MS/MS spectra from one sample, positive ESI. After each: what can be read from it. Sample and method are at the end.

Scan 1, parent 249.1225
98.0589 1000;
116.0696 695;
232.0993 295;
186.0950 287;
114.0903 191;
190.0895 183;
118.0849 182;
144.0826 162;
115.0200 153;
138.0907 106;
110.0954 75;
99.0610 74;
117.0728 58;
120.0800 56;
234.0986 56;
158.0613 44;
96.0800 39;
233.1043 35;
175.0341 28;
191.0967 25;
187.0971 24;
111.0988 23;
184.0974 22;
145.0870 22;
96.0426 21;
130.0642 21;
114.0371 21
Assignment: Ion formula probably C13H17N2O3+. This scan alone may not settle the call. Retention time: 1.6 min.
Peaks:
98.0589: C5H8NO+
110.0954: C7H12N+
114.0903: C6H12NO+
116.0696: C5H10NO2+
118.0849: C5H12NO2+
120.0800: C8H10N+
138.0907: C8H12NO+

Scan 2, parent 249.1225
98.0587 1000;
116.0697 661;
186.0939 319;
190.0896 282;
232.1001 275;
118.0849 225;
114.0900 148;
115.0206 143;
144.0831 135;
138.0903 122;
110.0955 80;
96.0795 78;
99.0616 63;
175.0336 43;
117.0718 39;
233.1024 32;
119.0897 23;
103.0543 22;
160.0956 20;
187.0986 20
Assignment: Ion formula probably C13H17N2O3+. This scan alone may not settle the call. Retention time: 1.7 min.
Peaks:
96.0795: C6H10N+
98.0587: C5H8NO+
110.0955: C7H12N+
114.0900: C6H12NO+
116.0697: C5H10NO2+
118.0849: C5H12NO2+
138.0903: C8H12NO+

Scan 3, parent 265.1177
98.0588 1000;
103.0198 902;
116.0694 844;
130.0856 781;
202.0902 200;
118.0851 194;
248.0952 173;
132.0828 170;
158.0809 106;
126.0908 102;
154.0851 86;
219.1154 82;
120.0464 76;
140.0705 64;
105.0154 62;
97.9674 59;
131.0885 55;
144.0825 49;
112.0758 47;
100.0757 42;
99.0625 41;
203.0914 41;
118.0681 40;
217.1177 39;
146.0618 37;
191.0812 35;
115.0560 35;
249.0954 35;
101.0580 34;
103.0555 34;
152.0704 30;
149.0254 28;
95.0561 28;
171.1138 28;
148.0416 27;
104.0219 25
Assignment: Fragments with one fitting formula: 118.0851 C5H12NO2+, 116.0694 C5H10NO2+. Ranked ion formulas (unconfirmed): C10H21N2O4S+ (97% of fragment height). Retention time: 1.6 min.

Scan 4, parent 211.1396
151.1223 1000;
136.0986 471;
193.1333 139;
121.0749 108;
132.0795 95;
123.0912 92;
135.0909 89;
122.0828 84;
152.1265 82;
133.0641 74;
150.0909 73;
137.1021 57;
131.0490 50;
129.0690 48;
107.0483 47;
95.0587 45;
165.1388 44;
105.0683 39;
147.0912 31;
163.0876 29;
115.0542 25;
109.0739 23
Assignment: C11H19N2O2+; most likely C11H18N2O2 as [M+H]+. No structure assigned. Retention time: 1.7 min.
Peaks:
95.0587: C5H7N2+
107.0483: C7H7O+
121.0749: C7H9N2+ loss of C4H10O2
123.0912: C7H11N2+ loss of C4H8O2
129.0690: C10H9+ loss of CH10N2O2
132.0795: C9H10N+ loss of C2H9NO2
133.0641: C9H9O+ loss of C2H10N2O
135.0909: C8H11N2+ loss of C3H8O2
150.0909: C9H12NO+ loss of C2H7NO
151.1223: C9H15N2+ loss of C2H4O2
165.1388: C10H17N2+ loss of CH2O2
193.1333: C11H17N2O+ loss of H2O

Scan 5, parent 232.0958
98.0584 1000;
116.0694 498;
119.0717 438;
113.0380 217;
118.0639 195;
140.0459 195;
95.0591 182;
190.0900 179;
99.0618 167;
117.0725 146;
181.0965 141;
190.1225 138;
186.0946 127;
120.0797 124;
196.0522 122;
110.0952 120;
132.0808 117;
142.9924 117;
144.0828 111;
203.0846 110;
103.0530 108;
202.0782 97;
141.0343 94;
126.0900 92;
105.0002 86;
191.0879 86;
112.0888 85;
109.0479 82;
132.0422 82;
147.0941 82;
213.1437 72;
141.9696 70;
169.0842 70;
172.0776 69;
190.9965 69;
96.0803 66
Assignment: Ion formula probably C13H14NO3+. Retention time: 1.7 min.
Peaks:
96.0803: C6H10N+
98.0584: C5H8NO+
103.0530: C8H7+
113.0380: C9H5+
116.0694: C5H10NO2+
118.0639: C8H8N+
120.0797: C8H10N+
132.0422: C8H6NO+
132.0808: C9H10N+

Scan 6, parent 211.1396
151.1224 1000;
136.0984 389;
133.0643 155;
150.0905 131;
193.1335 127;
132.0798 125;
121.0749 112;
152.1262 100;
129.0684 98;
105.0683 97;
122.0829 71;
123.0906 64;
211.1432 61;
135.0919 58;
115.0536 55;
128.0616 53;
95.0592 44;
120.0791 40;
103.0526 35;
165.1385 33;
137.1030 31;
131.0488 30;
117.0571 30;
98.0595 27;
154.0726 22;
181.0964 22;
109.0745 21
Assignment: C11H19N2O2+; most likely C11H18N2O2 as [M+H]+. No structure assigned. Retention time: 1.8 min.
Peaks:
95.0592: C5H7N2+
105.0683: C8H9+
115.0536: C9H7+ loss of C2H12N2O2
121.0749: C7H9N2+ loss of C4H10O2
123.0906: C7H11N2+ loss of C4H8O2
129.0684: C10H9+ loss of CH10N2O2
132.0798: C9H10N+ loss of C2H9NO2
133.0643: C9H9O+ loss of C2H10N2O
135.0919: C8H11N2+ loss of C3H8O2
150.0905: C9H12NO+ loss of C2H7NO
151.1224: C9H15N2+ loss of C2H4O2
193.1335: C11H17N2O+ loss of H2O
211.1432: precursor

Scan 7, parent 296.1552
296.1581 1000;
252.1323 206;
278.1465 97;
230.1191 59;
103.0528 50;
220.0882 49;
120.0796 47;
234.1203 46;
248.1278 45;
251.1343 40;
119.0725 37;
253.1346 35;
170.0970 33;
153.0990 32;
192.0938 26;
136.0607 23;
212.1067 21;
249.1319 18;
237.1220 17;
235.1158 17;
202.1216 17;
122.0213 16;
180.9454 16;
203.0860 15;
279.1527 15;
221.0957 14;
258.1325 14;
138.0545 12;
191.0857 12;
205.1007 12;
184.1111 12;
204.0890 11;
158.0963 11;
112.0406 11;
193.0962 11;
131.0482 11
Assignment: Neutral losses: H2O to 278.1465, CH3NO to 251.1343. Ranked ion formulas (unconfirmed): C14H22N3O4+ (67% of fragment height). Retention time: 1.9 min.

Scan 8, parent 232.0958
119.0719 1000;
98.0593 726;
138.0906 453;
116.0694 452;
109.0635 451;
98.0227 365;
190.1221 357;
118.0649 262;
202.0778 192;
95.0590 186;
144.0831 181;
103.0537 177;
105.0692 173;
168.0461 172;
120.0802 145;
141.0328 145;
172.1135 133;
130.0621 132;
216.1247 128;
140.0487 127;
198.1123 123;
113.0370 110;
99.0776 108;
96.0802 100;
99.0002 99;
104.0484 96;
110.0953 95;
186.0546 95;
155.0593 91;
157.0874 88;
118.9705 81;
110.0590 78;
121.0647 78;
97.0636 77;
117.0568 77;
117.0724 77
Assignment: Neutral losses: C3H9NO2 to 141.0328, C5H7NO3 to 103.0537. Ranked ion formulas (unconfirmed): C13H14NO3+ (71% of fragment height). If right, neutral C13H13NO3, [M+H]+. Assuming C13H14NO3+: fragments: 186.0546 C11H8NO2+, 140.0487 C10H6N+, 121.0647 C8H9O+, 120.0802 C8H10N+, 118.0649 C8H8N+, 116.0694 C5H10NO2+, 113.0370 C9H5+, 110.0590 C6H8NO+, 109.0635 C7H9O+, 105.0692 C8H9+, 104.0484 C7H6N+, 103.0537 C8H7+, 98.0593 C5H8NO+, 98.0227 C4H4NO2+, 97.0636 C6H9O+, 96.0802 C6H10N+. Retention time: 1.8 min.

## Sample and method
Sample origin: Photorhabdus or Xenorhabdus
Instrument: impact
Study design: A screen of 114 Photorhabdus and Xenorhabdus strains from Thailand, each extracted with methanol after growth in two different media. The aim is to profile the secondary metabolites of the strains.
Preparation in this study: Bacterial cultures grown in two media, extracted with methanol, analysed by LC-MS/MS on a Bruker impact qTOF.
Material: bacterial culture extract
Extract: methanol
Method: Bruker impact qTOF LC-MS/MS
Study: PhotoXeno Thai screen
Repository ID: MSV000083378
